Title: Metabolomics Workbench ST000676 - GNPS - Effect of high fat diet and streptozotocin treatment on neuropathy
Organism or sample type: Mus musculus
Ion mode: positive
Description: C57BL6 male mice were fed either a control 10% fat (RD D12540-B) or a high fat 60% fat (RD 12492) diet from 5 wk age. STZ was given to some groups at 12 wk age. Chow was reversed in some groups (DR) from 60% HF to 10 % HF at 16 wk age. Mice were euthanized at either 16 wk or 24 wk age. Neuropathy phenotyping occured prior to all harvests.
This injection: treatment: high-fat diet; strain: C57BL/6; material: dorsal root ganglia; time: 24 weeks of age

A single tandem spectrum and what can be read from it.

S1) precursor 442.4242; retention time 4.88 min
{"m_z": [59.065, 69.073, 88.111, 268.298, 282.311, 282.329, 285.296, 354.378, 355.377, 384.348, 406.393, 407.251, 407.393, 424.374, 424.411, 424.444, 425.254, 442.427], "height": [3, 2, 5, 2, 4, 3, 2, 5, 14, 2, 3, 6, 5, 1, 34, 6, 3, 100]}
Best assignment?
The ion is C27H56NO3+. This scan alone may not settle the call.
